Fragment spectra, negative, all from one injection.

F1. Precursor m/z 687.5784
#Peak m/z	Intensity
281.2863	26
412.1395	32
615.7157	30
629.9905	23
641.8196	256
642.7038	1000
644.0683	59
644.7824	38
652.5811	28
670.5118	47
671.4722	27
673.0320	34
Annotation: Likely inorganic or metal-containing ion. This scan alone may not settle the call. Confidence 0.78. Retention 6211 s. Energy setting: 35.

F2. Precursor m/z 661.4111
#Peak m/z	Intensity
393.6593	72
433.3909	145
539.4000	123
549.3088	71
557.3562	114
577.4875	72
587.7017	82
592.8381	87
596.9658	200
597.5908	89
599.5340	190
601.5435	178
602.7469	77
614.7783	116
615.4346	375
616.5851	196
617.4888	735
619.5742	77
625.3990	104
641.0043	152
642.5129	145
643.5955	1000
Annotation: Tentative composition C41H57O7-. This scan alone may not settle the call. Some main peaks are unassigned, so the spectrum may be mixed. Retention 6214 s. Energy setting: 35.

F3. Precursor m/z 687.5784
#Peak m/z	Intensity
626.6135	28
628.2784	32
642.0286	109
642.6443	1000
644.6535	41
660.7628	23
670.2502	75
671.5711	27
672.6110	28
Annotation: Likely inorganic or metal-containing ion. This scan alone may not settle the call. Confidence 0.78. Retention 6214 s. Energy setting: 35.

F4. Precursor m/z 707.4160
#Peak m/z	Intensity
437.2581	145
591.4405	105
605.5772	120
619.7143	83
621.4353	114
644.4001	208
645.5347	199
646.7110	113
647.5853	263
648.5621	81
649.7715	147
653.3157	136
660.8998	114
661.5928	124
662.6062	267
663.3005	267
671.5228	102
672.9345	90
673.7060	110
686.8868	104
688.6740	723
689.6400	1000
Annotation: Tentative composition C42H59O9-. Another ion of the same compound would help confirm this. Some main peaks are unassigned, so the spectrum may be mixed. Retention 6217 s. Energy setting: 35.

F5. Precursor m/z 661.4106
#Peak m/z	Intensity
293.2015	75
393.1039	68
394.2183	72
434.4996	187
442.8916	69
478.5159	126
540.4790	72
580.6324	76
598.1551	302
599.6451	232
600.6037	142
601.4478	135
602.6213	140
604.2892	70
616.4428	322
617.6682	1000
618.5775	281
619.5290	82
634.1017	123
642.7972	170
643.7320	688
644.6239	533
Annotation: Tentative composition C41H57O7-. This scan alone may not settle the call. Some main peaks are unassigned, so the spectrum may be mixed. Retention 6217 s. Energy setting: 35.

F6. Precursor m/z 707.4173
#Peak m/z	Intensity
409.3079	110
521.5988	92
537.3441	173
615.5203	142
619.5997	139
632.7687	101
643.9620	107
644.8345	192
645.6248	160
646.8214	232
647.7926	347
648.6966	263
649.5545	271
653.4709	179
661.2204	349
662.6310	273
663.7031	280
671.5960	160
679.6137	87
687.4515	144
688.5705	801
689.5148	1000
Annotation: Tentative composition C42H59O9-. Another ion of the same compound would help confirm this. Some main peaks are unassigned, so the spectrum may be mixed. Retention 6222 s. Energy setting: 35.

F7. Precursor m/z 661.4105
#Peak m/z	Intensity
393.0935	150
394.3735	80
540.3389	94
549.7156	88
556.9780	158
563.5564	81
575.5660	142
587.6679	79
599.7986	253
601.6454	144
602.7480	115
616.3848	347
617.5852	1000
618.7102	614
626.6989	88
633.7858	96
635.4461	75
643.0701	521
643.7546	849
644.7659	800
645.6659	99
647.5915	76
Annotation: Tentative composition C41H57O7-. This scan alone may not settle the call. Some main peaks are unassigned, so the spectrum may be mixed. Retention 6223 s. Energy setting: 35.

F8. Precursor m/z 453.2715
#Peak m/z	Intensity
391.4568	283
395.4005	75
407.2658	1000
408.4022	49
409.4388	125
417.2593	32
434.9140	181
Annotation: Precursor loses CH2O2 to 407.2658. Ranked ion formulas (unconfirmed): C21H41O10- 0.46; C22H37N4O6- 0.12. Retention 6224 s. Energy setting: 35.

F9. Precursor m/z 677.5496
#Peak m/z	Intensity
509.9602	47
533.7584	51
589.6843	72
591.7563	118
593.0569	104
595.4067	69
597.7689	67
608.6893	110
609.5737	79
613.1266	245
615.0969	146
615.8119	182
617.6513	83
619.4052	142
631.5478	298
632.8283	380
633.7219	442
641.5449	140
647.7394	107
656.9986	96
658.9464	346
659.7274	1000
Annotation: Likely inorganic or metal-containing ion. Confidence 0.65. Retention 6226 s. Energy setting: 35.

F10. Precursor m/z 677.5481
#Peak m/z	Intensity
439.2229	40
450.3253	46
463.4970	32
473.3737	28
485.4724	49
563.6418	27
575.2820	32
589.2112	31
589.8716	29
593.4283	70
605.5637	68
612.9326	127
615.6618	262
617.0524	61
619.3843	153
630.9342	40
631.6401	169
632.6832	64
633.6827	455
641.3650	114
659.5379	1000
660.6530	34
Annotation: Likely inorganic or metal-containing ion. Confidence 0.65. Retention 6233 s. Energy setting: 35.

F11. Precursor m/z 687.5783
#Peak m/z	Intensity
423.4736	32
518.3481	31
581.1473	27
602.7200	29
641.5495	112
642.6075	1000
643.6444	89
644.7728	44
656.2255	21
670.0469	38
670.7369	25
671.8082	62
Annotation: Likely inorganic or metal-containing ion. Confidence 0.65. Retention 6245 s. Energy setting: 35.

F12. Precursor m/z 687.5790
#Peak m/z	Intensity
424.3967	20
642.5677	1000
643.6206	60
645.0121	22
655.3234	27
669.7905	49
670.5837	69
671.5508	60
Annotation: Likely inorganic or metal-containing ion. This scan alone may not settle the call. Confidence 0.78. Retention 6248 s. Energy setting: 35.

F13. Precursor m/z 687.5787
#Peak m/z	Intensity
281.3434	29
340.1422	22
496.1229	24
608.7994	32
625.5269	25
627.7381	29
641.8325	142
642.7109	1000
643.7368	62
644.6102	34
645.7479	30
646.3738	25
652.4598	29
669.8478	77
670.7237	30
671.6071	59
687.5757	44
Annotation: Likely inorganic or metal-containing ion. Confidence 0.65. Retention 6252 s. Energy setting: 35.

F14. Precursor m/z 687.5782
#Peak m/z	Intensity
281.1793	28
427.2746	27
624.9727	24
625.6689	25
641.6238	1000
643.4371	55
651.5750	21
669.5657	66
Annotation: Likely inorganic or metal-containing ion. This scan alone may not settle the call. Confidence 0.78. Retention 6263 s. Energy setting: 35.

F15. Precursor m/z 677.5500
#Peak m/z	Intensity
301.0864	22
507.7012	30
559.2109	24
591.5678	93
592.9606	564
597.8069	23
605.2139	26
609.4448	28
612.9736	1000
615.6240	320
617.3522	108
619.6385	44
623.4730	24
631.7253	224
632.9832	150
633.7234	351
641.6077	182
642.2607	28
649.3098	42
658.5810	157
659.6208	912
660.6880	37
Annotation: Likely inorganic or metal-containing ion. Confidence 0.65. Retention 6279 s. Energy setting: 35.

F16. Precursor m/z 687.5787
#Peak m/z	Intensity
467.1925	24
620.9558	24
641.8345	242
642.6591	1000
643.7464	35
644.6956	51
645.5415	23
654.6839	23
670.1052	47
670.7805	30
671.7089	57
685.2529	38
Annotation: Likely inorganic or metal-containing ion. Confidence 0.65. Retention 6281 s. Energy setting: 35.

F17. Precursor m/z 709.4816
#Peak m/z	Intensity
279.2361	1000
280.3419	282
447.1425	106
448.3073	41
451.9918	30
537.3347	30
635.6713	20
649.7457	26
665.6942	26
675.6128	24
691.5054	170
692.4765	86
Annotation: Tentative composition C40H70O8P-. Some main peaks are unassigned, so the spectrum may be mixed. Retention 6283 s. Energy setting: 35.

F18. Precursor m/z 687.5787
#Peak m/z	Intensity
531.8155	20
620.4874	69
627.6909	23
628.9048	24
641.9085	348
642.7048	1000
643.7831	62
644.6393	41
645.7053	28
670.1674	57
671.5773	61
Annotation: Likely inorganic or metal-containing ion. Confidence 0.65. Retention 6284 s. Energy setting: 35.

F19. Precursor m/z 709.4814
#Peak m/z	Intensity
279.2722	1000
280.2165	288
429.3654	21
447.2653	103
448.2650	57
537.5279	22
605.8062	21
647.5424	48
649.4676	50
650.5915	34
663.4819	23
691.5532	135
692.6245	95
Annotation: Tentative composition C40H70O8P-. Some main peaks are unassigned, so the spectrum may be mixed. Retention 6288 s. Energy setting: 35.

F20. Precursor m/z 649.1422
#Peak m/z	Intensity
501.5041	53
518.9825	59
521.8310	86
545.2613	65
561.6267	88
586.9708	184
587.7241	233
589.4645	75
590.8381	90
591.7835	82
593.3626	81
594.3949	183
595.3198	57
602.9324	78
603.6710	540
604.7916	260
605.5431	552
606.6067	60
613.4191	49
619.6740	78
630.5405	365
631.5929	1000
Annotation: Likely inorganic or metal-containing ion. Confidence 0.65. Retention 6297 s. Energy setting: 35.

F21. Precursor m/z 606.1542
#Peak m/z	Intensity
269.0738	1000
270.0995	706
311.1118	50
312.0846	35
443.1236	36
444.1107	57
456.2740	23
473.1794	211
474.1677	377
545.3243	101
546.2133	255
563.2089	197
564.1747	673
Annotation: Tentative composition C28H29O15-. What was isolated is the M+1 isotope of that ion. Retention 6305 s. Energy setting: 35.

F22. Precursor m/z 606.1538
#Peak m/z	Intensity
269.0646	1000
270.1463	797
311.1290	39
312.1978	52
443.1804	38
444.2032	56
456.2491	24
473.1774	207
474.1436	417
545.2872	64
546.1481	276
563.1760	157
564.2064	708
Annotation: Tentative composition C28H29O15-. What was isolated is the M+1 isotope of that ion. Retention 6309 s. Energy setting: 35.

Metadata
Listed for the study as a whole: Petroselinum crispum, blank sample
MS platform: LTQ-FT (Thermo Fisher Scientific)
Sample metadata: treatment: greenhouse grown, 15N labeled; organism: Petroselinum crispum; cultivar: Paramount
Dataset: LC-MS analysis of parsley
Accession: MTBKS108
